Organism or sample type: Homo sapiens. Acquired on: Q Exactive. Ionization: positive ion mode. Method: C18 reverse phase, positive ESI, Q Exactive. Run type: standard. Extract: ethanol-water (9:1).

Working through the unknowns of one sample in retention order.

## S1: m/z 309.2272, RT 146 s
57.0340 <58>(C3H5O+) 58.0657 <179> 59.0497 <999>(C3H7O+) 84.0808 <49> 117.0912 <171>(C6H13O2+) 175.1328 <23> 217.1011 <68> 219.0803 <43> 227.0855 <25> 229.1015 <24> 245.0962 <107> 263.1067 <110> 264.1090 <42> 282.0758 <42> 290.1526 <25> 292.1686 <23>
Call: Likely formula C15H32O6 ([M+H]+, ion C15H33O6+). Likely class: Organooxygen compounds. A better scan would help confirm this.

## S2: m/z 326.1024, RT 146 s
57.0341 <20> 58.0657 <147>(C3H8N+) 59.0497 <719>(C3H7O+) 61.9563 <18> 64.9779 <30> 88.0761 <52> 89.0597 <45> 98.9841 <27> 108.0444 <20> 117.0909 <266> 133.0857 <24> 135.1270 <24> 137.0952 <20> 156.0778 <231> 175.1330 <89> 254.0816 <259>(C15H12NO3+ (C3H4O2 lost)) 298.0704 <663>(C16H12NO5+ (C2H4 lost)) 299.0729 <173> 308.1647 <29> 309.2277 <87> 326.1021 <999>(C18H16NO5+ precursor)
Call: Likely formula C18H15NO5 ([M+H]+, ion C18H16NO5+). A better scan would help confirm this.

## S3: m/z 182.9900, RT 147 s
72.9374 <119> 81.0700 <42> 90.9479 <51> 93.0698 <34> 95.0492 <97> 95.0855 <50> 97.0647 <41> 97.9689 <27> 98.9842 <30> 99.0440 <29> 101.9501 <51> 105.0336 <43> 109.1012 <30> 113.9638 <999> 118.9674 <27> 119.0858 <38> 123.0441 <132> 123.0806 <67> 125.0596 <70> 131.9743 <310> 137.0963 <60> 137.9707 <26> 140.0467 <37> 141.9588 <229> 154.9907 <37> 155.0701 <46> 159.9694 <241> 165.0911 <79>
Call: Reads as inorganic or metal-containing ion. A better scan would help confirm this.

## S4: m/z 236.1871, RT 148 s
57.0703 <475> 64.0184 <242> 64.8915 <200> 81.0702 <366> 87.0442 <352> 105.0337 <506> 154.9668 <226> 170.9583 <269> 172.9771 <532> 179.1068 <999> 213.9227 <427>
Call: Small ions: 57.0703 C4H9+. No confident formula. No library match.

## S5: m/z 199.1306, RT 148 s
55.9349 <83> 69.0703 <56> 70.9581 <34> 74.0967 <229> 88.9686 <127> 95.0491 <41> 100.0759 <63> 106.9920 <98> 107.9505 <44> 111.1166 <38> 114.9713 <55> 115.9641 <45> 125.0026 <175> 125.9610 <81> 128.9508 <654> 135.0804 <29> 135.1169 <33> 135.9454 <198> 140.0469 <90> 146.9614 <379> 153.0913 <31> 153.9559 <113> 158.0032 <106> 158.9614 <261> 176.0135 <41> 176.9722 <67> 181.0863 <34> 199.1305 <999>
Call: Small ions: 74.0967 C4H12N+. No confident formula. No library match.

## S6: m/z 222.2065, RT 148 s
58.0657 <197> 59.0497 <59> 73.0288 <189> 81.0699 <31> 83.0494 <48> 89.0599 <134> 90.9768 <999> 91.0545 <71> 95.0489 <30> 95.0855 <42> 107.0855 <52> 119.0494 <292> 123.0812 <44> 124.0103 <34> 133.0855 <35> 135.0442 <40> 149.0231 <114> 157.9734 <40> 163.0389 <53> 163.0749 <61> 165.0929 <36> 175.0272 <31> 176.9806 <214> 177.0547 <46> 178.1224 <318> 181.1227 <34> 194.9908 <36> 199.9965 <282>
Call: No confident formula. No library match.

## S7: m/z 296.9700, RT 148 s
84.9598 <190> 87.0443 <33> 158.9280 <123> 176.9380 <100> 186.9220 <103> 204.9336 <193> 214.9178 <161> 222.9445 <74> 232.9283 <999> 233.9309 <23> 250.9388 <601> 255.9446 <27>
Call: Reads as inorganic or metal-containing ion.

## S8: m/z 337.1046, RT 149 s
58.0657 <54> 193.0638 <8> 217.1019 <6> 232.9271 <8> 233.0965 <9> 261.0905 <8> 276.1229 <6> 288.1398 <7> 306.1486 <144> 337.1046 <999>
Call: Best ion formula, uncertain: C18H18NaO5+. A better scan would help confirm this.

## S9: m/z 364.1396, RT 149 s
57.0704 <18>(C4H9+) 149.0234 <11>(C8H5O3+) 160.1123 <11>(C11H14N+) 176.1070 <162>(C11H14NO+) 177.1104 <19> 188.1067 <33>(C12H14NO+) 194.0809 <26>(C10H12NO3+) 204.1022 <74>(C12H14NO2+) 205.1068 <16> 212.1069 <18>(C14H14NO+) 216.1021 <200>(C13H14NO2+) 217.1067 <43> 218.1174 <16>(C13H16NO2+) 222.1127 <157>(C12H16NO3+) 223.1160 <26> 228.1017 <11>(C14H14NO2+) 229.1092 <6> 232.0972 <16>(C13H14NO3+) 246.1125 <6> 250.1073 <104>(C13H16NO4+) 251.1109 <16> 256.0965 <18>(C15H14NO3+) 258.1486 <34>(C16H20NO2+) 272.0905 <6> 290.1022 <11>(C15H16NO5+ (C3H6O2 lost)) 292.1180 <12>(C15H18NO5+ (C3H4O2 lost)) 336.1082 <6> 364.1393 <999>(C18H22NO7+ precursor)
Call: Best ion formula, uncertain: C18H22NO7+. A better scan would help confirm this.

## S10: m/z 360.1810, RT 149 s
65.9912 <20> 68.9663 <21> 105.0335 <316>(C7H5O+) 149.0598 <124>(C9H9O2+) 163.0755 <999>(C10H11O2+) 164.0792 <52> 206.9292 <31> 247.1092 <25> 286.0702 <107> 300.0870 <47> 304.0833 <26> 308.1001 <26> 310.2002 <26> 314.0642 <179> 332.0766 <426> 333.0806 <50>
Call: Likely formula C20H22O5 ([M+NH4]+, ion C20H26NO5+).
Structure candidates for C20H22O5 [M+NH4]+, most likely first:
  Di(propylene glycol) dibenzoate, CC(COCC(C)OC(=O)c1ccccc1)OC(=O)c1ccccc1: 27%
  3-(3-benzoyloxypropoxy)propyl benzoate, O=C(OCCCOCCCOC(=O)c1ccccc1)c1ccccc1: 14%
  2-(2-benzoyloxypropoxy)propyl benzoate, CC(COC(=O)c1ccccc1)OCC(C)OC(=O)c1ccccc1: 13%
  2-(1-benzoyloxypropan-2-yloxy)propyl benzoate, CC(COC(=O)c1ccccc1)OC(C)COC(=O)c1ccccc1: 6%
  1-(1-benzoyloxypropoxy)propyl benzoate, CCC(OC(=O)c1ccccc1)OC(CC)OC(=O)c1ccccc1: 4%
  not listed: 36%

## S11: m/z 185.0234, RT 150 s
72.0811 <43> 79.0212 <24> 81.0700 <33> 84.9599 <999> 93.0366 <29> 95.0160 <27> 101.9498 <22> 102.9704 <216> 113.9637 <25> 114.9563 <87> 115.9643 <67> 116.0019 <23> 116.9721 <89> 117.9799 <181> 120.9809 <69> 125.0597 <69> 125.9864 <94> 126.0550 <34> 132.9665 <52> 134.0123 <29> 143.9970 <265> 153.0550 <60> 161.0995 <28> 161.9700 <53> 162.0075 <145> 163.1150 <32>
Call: Reads as inorganic or metal-containing ion.

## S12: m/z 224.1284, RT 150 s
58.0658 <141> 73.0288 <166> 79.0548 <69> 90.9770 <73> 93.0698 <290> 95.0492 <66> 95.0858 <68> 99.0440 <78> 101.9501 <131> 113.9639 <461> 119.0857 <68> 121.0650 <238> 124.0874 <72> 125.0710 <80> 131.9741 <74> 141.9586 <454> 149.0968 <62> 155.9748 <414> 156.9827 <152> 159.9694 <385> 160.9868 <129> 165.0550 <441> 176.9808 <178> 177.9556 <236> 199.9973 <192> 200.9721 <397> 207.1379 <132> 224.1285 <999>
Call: Best ion formula, uncertain: C12H18NO3+. Much of the strong signal is not assigned to this ion.

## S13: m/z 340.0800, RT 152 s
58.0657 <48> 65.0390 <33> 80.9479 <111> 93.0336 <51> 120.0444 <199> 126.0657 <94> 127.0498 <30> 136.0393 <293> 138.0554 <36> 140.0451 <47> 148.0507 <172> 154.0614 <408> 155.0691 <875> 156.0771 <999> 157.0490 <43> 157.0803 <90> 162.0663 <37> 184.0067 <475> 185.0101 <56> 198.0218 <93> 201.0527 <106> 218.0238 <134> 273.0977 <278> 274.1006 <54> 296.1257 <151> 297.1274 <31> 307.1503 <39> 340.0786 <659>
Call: Likely formula C13H14N4O5S ([M+H]+, ion C13H15N4O5S+). The selected precursor is its M+1 isotope peak.

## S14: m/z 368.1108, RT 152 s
350.1003 <512>(C18H17NNaO5+ (H2O lost)) 351.1035 <115> 368.1108 <999>(C18H19NNaO6+ precursor)
Call: Best ion formula, uncertain: C18H19NNaO6+.

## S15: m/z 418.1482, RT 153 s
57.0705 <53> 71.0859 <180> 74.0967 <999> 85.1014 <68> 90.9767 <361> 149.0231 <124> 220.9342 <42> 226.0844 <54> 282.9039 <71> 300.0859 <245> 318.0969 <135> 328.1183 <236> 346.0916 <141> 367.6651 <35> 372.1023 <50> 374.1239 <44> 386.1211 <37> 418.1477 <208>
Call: Small ions: 85.1014 C6H13+, 74.0967 C4H12N+, 71.0859 C5H11+, 57.0705 C4H9+. No confident formula. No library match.

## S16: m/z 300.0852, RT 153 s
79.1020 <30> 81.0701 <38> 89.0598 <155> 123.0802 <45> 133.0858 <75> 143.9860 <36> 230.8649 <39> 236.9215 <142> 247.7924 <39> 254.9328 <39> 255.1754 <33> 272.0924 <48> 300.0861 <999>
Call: Small ions: 89.0598 C4H9O2+, 81.0701 C6H9+. No confident formula. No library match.

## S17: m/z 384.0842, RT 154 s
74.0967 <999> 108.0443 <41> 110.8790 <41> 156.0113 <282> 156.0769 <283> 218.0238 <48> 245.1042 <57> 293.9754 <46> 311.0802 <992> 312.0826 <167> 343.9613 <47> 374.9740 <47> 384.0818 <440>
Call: Best ion formula, uncertain: C18H19KNO6+. Another ion of the same compound would help confirm this.

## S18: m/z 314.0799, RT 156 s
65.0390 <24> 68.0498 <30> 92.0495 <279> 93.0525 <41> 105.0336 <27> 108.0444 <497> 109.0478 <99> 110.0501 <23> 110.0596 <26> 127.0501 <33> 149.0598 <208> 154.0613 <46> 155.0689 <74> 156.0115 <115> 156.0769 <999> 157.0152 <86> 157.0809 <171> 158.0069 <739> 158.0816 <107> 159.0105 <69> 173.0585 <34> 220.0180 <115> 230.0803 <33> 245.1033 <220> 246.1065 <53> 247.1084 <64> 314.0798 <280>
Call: Small ions: 92.0495 C6H6N+. Formula candidates: C12H16N3O5S+ 0.33. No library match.

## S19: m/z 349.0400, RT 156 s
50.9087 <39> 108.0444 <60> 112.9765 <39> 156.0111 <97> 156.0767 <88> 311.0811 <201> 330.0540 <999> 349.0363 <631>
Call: Best ion formula, uncertain: C12H14KN4O4S+. Much of the strong signal is not assigned to this ion.
